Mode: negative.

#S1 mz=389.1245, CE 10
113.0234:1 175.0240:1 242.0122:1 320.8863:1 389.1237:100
Tentative composition C20H21O8-.

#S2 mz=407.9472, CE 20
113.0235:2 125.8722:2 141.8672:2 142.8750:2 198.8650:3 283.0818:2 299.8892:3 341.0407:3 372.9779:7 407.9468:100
Reads as inorganic or metal-containing ion. (p = 0.80).

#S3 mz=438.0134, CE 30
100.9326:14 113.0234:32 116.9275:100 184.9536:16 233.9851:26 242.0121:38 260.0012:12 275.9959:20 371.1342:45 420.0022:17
Losses from the precursor: H2O to 420.0022.

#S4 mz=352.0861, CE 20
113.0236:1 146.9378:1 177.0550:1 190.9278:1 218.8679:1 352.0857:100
Tentative composition C16H18NO6S-. This scan alone may not settle the call.

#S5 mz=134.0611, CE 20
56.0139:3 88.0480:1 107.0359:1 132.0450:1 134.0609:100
C8H8NO-; most likely C8H9NO as [M-H]-. No structure assigned.

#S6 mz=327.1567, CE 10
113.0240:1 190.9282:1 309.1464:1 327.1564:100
Tentative composition C15H23N2O6-. (p = 0.54).
Peak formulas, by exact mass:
113.0240 C5H5O3-
309.1464 C15H21N2O5- loss of H2O
327.1564 C15H23N2O6- (precursor)

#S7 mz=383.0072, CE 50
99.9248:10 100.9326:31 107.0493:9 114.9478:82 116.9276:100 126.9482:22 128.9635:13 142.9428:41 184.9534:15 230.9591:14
Not annotated.

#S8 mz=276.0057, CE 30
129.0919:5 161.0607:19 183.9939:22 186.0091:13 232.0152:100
Losses from the precursor: CO2 to 232.0152. Ranked ion formulas (unconfirmed): C5H12NO8P2- (score 0.19, explains 58%).

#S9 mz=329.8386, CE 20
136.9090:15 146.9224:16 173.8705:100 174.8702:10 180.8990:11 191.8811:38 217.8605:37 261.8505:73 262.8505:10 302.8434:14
Reads as inorganic or metal-containing ion. (p = 0.80).

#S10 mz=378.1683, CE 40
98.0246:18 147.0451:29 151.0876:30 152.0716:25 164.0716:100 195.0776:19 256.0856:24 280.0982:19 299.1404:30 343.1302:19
Tentative composition C18H24N3O6-. (p = 0.78).
Ranked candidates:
Asp-Val-Phe, CC(C)C(NC(=O)C(N)CC(=O)O)C(=O)NC(Cc1ccccc1)C(=O)O as [M-H]-, p=20%
Val-Asp-Phe, CC(C)C(N)C(=O)NC(CC(=O)O)C(=O)NC(Cc1ccccc1)C(=O)O as [M-H]-, p=10%
NCC(=O)N1CCC(C(=O)NC(Cc2ccccc2)C(=O)O)CC1 as [M+HCOO]-, p=5%
other, p=65%
Peak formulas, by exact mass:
98.0246 C4H4NO2-
147.0451 C9H7O2-
151.0876 C8H11N2O-
152.0716 C8H10NO2-
164.0716 C9H10NO2-
195.0776 C9H11N2O3- loss of C9H13NO3
256.0856 C14H12N2O3-•
280.0982 C17H14NO3- loss of CH10N2O3
299.1404 C17H19N2O3- loss of CH5NO3
343.1302 C18H19N2O5- loss of H2O + NH3

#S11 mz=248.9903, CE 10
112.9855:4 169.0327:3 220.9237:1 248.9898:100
Ion formula C8H9O5S2-; adduct and structure open. This scan alone may not settle the call.

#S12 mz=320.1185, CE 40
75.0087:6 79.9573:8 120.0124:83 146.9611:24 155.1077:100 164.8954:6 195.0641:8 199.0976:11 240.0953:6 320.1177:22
Tentative composition C13H22NO6S-. (p = 0.54).
Peak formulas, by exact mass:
75.0087 C2H3O3-
120.0124 C3H6NO2S-
155.1077 C9H15O2- loss of C4H7NO4S
199.0976 C10H15O4- loss of C3H7NO2S
320.1177 C13H22NO6S- (precursor)

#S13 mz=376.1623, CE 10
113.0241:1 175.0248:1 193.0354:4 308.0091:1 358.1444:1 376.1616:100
Fragments with one fitting formula: 113.0241 C5H5O3-. Possible markers: 113.0241 (hexuronic acid or hexose fragment). Ranked ion formulas (unconfirmed): C16H26NO9- (score 0.44, explains 68%).

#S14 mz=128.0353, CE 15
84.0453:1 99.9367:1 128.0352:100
Tentative composition C5H6NO3-. This scan alone may not settle the call. (p = 0.83).
Peak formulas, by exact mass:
84.0453 C4H6NO- loss of CO2
128.0352 C5H6NO3- (precursor)

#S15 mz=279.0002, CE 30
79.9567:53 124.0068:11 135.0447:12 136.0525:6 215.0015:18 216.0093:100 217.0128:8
C9H11O6S2-; most likely C9H12O6S2 as [M-H]-. No structure assigned. (p = 0.77).
Peak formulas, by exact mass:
135.0447 C8H7O2- loss of CH4O4S2
215.0015 C8H7O5S- loss of CH4OS
216.0093 C8H8O5S-•

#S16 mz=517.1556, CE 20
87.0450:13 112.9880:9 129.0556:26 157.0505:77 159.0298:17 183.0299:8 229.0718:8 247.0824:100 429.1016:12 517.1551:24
Ranked ion formulas (unconfirmed): C22H29O14- (score 0.65, explains 92%); C26H29O9S- (score 0.14, explains 97%). If right, neutral C22H30O14, [M-H]-. Under C22H29O14-: assigned ions: 429.1016 C18H21O12-, 247.0824 C10H15O7-, 229.0718 C10H13O6-, 183.0299 C8H7O5-, 159.0298 C6H7O5-, 157.0505 C7H9O4-, 129.0556 C6H9O3-, 112.9880 C4HO4-, 87.0450 C4H7O2-.

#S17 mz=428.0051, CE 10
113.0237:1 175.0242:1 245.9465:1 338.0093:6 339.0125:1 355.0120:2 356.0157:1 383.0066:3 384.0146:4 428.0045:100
Losses from the precursor: CO2 to 384.0146. Ranked ion formulas (unconfirmed): C14H10N3O11S- (score 0.20, explains 100%).

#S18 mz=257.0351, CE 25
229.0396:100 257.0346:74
Losses from the precursor: CO to 229.0396. Ranked ion formulas (unconfirmed): C8H9N4O4S- (score 0.76, explains 83%). If right, neutral C8H10N4O4S, [M-H]-.

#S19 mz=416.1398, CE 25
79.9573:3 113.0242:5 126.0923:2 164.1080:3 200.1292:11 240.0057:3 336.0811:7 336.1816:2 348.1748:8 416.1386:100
Losses from the precursor: SO3 to 336.1816. Fragments with one fitting formula: 113.0242 C5H5O3-. Possible markers: 113.0242 (hexuronic acid or hexose fragment).

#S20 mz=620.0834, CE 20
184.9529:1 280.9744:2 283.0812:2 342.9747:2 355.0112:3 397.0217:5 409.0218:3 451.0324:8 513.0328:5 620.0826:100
Ranked ion formulas (unconfirmed): C26H23NO15P- (score 0.08, explains 97%).

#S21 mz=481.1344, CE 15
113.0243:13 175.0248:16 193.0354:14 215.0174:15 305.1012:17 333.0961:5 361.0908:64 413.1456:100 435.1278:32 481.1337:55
Losses from the precursor: CH2O2 to 435.1278, C6H8O6 to 305.1012. Fragments with one fitting formula: 113.0243 C5H5O3-.

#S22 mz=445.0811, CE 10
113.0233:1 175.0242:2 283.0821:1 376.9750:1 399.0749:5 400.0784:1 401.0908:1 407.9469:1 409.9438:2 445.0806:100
Losses from the precursor: CO2 to 401.0908, CH2O2 to 399.0749.

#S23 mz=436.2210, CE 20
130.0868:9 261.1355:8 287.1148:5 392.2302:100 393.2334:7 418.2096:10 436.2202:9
Tentative composition C20H30N5O6-. (p = 0.53).
Peak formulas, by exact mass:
130.0868 C6H12NO2-
287.1148 C14H15N4O3- loss of C6H15NO3
392.2302 C19H30N5O4- loss of CO2
418.2096 C20H28N5O5- loss of H2O
436.2202 C20H30N5O6- (precursor)

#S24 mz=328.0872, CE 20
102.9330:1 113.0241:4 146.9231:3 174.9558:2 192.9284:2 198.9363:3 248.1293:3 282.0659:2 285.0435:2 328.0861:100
Losses from the precursor: SO3 to 248.1293. Fragments with one fitting formula: 113.0241 C5H5O3-. Possible markers: 113.0241 (hexuronic acid or hexose fragment).

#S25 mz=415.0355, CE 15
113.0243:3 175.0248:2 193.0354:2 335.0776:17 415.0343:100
Losses from the precursor: SO3 to 335.0776. Ranked ion formulas (unconfirmed): C16H15O11S- (score 0.73, explains 100%). If right, neutral C16H16O11S, [M-H]-. Under C16H15O11S-: assigned ions: 335.0776 C16H15O8-, 193.0354 C6H9O7-, 175.0248 C6H7O6-, 113.0243 C5H5O3-.

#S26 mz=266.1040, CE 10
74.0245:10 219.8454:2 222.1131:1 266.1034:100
C13H16NO5-; most likely C13H17NO5 as [M-H]-. No structure assigned. (p = 0.75).
Peak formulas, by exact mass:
74.0245 C2H4NO2- loss of C11H12O3
222.1131 C12H16NO3- loss of CO2
266.1034 C13H16NO5- (precursor)

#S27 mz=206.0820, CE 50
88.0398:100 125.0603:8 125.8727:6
Tentative composition C11H12NO3-. Class: Carboxylic acids and derivatives. (p = 0.59).
Peak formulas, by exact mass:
88.0398 C3H6NO2- loss of C8H6O
125.0603 C7H9O2- loss of C4H3NO

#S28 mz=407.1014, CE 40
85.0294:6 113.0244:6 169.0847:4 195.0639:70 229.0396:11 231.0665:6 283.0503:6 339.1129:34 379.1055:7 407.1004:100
Losses from the precursor: CO to 379.1055. Fragments with one fitting formula: 113.0244 C5H5O3-, 85.0294 C4H5O2-.

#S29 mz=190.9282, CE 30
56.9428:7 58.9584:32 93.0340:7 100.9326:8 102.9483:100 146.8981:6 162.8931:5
Reads as inorganic or metal-containing ion. (p = 0.80).

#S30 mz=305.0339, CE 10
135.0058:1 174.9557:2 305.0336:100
Tentatively O=C(O)CCC(O)Cc1cc(O)cc(OS(=O)(=O)O)c1 or a related isomer (C11H14O8S, [M-H]-). This scan alone may not settle the call. (p = 0.51).
Ranked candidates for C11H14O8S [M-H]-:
O=C(O)CCC(O)Cc1cc(O)cc(OS(=O)(=O)O)c1, p=30%
4-Hydroxy-5-(3',4'-dihydroxyphenyl)-valeric acid 4'-sulfate, O=C(O)CCC(O)Cc1ccc(OS(=O)(=O)O)c(O)c1, p=4%
other, p=66%
Peak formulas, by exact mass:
174.9557 CH3O8S- loss of C10H10
305.0336 C11H13O8S- (precursor)

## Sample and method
Organism listed for the study: Homo sapiens
Data set: Recurrent unidentified spectra of human urine (consensus spectra)
